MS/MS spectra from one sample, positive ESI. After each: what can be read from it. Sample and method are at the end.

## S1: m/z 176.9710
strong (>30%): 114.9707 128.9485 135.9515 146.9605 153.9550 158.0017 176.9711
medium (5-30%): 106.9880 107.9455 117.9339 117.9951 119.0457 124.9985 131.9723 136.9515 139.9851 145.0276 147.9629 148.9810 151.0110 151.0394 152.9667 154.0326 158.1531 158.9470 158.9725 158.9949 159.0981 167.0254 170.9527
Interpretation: Ion formula probably CH7O6P2+. Some main peaks are unassigned, so the spectrum may be mixed. Observed at 1.2 min.

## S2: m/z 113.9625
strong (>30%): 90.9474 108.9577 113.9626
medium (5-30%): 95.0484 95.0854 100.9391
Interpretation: Probably not a sample metabolite as such: iron adduct ion, FeC2H4NO+. A better scan would help confirm this. Observed at 1.4 min.

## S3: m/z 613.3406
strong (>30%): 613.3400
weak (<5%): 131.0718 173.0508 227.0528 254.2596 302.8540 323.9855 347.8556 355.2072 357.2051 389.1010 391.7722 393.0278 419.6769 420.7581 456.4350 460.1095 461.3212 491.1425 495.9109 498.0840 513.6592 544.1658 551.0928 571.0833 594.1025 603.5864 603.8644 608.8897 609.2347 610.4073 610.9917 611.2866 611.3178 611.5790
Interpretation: Ion formula C26H54NaO14+; adduct and structure open. Another ion of the same compound would help confirm this. Observed at 1.5 min.

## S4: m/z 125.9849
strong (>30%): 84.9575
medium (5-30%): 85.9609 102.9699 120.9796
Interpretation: Probably not a sample metabolite as such: calcium adduct ion, CaC3H4NO2+. Observed at 1.6 min.

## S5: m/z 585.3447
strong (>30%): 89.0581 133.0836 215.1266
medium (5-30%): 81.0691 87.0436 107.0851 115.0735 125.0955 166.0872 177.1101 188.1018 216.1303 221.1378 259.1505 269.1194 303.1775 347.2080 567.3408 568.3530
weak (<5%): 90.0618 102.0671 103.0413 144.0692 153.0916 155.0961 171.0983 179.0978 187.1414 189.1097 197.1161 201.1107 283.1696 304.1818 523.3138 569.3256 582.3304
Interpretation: C27H53O13+; most likely C27H52O13 as [M+H]+. No structure assigned. A better scan would help confirm this. Observed at 2.8 min.
Candidates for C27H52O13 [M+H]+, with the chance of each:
7% O=C(O)CCCCCCCC(=O)OCCOCCOCCOCCOCCOCCOCCOCCOCCO (in silico)
6% O=C(CCCCCCCC(=O)OCCOCCOCCOCCOCCO)OCCOCCOCCOCCO (in silico)
87% something else
Peak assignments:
81.0691 = C6H9+
87.0436 = C4H7O2+
89.0581 = C4H9O2+
107.0851 = C8H11+
115.0735 = C6H11O2+
125.0955 = C8H13O+
177.1101 = C8H17O4+
197.1161 = C11H17O3+
215.1266 = C11H19O4+
221.1378 = C10H21O5+
259.1505 = C13H23O5+
269.1194 = C10H21O8+
303.1775 = C15H27O6+

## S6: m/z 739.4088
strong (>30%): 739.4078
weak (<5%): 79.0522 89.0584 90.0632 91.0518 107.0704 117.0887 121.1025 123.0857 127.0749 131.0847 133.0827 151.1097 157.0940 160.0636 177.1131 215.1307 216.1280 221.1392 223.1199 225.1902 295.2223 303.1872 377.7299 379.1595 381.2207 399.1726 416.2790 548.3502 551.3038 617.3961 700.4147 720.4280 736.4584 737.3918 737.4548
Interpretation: Ion formula C33H64NaO16+; adduct and structure open. Another ion of the same compound would help confirm this. Observed at 2.9 min.

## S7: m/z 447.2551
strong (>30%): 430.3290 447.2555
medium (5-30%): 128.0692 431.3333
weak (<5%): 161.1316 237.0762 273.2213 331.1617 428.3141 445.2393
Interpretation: Ion formula probably C20H40NaO9+. Another ion of the same compound would help confirm this. Observed at 3.0 min.

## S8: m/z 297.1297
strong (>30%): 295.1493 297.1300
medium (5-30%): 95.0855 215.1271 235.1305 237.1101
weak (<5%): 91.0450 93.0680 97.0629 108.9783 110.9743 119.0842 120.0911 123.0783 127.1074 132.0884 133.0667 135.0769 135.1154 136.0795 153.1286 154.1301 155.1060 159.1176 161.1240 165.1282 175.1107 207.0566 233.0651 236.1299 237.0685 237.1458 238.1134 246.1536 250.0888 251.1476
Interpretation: Ion formula C13H22NaO6+; adduct and structure open. A better scan would help confirm this. Observed at 3.0 min.

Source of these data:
Species: Homo sapiens
Instrument: maXis
Material: feces (swab extract)
Extract: 90% ethanol
Method: RP C18 LC-MS/MS positive, maXis qTOF
Title: AMG 500 antibiotics 09222016
Tags: Fecal, American Gut, antibiotic
